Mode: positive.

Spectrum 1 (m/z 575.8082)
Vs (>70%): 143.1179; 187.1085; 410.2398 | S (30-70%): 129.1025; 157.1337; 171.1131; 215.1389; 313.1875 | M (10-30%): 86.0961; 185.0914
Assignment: Small ions: 171.1131 C8H15N2O2+, 157.1337 C8H17N2O+, 143.1179 C7H15N2O+, 129.1025 C6H13N2O+, 86.0961 C5H12N+. Commonly read as 86.0961 (leucine or isoleucine immonium), though other structures fit. Elutes at 3.4 min.

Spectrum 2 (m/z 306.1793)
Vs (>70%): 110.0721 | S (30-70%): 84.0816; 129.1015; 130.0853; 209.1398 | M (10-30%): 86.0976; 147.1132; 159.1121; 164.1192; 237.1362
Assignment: Small ions: 147.1132 C6H15N2O2+. Elutes at 3.0 min.

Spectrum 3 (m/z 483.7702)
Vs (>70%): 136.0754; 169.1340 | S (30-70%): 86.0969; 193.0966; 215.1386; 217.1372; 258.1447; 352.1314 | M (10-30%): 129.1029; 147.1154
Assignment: Small ions: 169.1340 C9H17N2O+, 129.1029 C6H13N2O+, 86.0969 C5H12N+. Commonly read as 86.0969 (leucine or isoleucine immonium), though other structures fit. Elutes at 3.8 min.

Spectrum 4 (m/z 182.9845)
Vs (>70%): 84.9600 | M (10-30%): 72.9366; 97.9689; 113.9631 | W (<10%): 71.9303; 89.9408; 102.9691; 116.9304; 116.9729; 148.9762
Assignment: Reads as inorganic or metal-containing ion. Elutes at 1.8 min.

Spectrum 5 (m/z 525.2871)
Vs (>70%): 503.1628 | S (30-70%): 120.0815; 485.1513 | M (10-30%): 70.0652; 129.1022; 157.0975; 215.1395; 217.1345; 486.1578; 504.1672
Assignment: Small ions: 157.0975 C7H13N2O2+, 129.1022 C6H13N2O+, 120.0815 C8H10N+, 70.0652 C4H8N+. Commonly read as 120.0815 (phenylalanine immonium), though other structures fit. Elutes at 4.2 min.

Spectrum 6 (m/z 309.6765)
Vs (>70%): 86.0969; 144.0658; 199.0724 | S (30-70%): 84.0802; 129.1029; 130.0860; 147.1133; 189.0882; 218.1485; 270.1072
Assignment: Small ions: 86.0969 C5H12N+. Commonly read as 86.0969 (leucine or isoleucine immonium), though other structures fit. Elutes at 2.8 min.

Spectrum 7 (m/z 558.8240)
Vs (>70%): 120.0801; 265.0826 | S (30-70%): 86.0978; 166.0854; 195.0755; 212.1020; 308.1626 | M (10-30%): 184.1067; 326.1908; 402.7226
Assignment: No confident match or formula. Elutes at 3.8 min.

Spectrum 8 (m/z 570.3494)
Vs (>70%): 215.1390 [C10H19N2O3+] | S (30-70%): 229.1543 [C11H21N2O3+]; 243.1337 [C11H19N2O4+] | M (10-30%): 86.0962 [C5H12N+]; 136.0762 [C8H10NO+]; 216.1437 | W (<10%): 70.0656 [C4H8N+]; 120.0811 [C8H10N+]; 159.0916 [C10H11N2+]; 277.1528
Assignment: Likely formula C27H47N5O8 ([M+H]+, ion C27H48N5O8+). Elutes at 4.1 min.

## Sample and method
Organism: Acinonyx jubatus
Mass spectrometer: maXis
Preparation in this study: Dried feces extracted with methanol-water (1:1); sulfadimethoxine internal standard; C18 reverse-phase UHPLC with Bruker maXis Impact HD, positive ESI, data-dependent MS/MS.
Method: C18 positive ESI maXis
Health: healthy
Time: Pre-transition
Material: feces
Treatment: diet change to new meat diet
Project: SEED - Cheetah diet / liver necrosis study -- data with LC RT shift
